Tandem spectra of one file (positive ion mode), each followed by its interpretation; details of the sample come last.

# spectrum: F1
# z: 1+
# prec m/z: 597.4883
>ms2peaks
  597.487:100 C39H65O4+ (precursor)
  81.070:58 C6H9+
  95.086:54 C7H11+
  121.101:40 C9H13+
  67.055:34 C5H7+
  93.070:31 C7H9+
  107.086:27 C8H11+
  135.117:25 C10H15+
  109.102:25 C8H13+
  79.055:24 C6H7+
  123.117:18 C9H15+
  69.071:14 C5H9+
  119.086:13 C9H11+
  263.235:13
  97.102:10 C7H13+
  83.086:10 C6H11+
  261.222:9 C18H29O+
  133.101:9 C10H13+
Call: Ion formula probably C39H65O4+. RT = 509 s

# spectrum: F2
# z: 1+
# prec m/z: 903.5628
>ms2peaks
  625.266:100 C35H37N4O7+
  537.250:41 C32H33N4O4+
  565.244:40 C33H33N4O5+
  538.255:38 C29H36N3O7+
  607.251:32
  581.275:19 C34H37N4O5+
  503.246:18
  885.546:17
  86.097:11 C5H12N+
  606.249:10 C37H36NO7+
  547.236:9 C33H31N4O4+
  894.226:8
  110.919:6
  74.045:5
  98.911:5
Call: [M+H]+ of C55H74N4O7; a weak lead is C=Cc1c(C)c2cc3nc(c4c5nc(cc6[nH]c(cc1[nH]2)c(C)c6CC)C(C)=C5C(=O)OC4(O)C(=O)OC)C(CCC(=O)OCC=C(C)CCCC(C)CCCC(C)CCCC(C)C)C3C or something close to it. RT = 508 s.
Ranked candidates for C55H74N4O7 [M+H]+: C=Cc1c(C)c2cc3nc(c4c5nc(cc6[nH]c(cc1[nH]2)c(C)c6CC)C(C)=C5C(=O)OC4(O)C(=O)OC)C(CCC(=O)OCC=C(C)CCCC(C)CCCC(C)CCCC(C)C)C3C (0.61); none of these (0.39)

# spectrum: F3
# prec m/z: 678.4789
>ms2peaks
  133.086:100 C6H13O3+
  291.232:55 C19H31O2+
  678.478:44 C35H68NO11+ (precursor)
  661.450:39 C35H65O11+ loss of NH3
  177.112:35 C8H17O4+
  138.055:25
  247.206:24 C17H27O+
  165.091:15 C10H13O2+
  204.086:15
  126.055:12
  168.066:12 C8H10NO3+
  335.258:11 C21H35O3+
  535.314:10 C26H47O11+
  186.077:10 C8H12NO4+
  565.774:10
  221.138:8
  121.065:8 C8H9O+
  131.070:8 C6H11O3+
Call: Ion formula probably C35H68NO11+. RT = 508 s

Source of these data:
Organism: Gleditsia triacanthos
Acquired on: Orbitrap Fusion
Study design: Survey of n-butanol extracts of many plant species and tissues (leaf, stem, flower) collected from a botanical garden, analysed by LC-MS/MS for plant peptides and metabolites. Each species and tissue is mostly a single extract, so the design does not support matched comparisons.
Setting: botanical garden, adult live plants
Title: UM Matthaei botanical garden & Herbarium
Tags: Plant peptides
Accession: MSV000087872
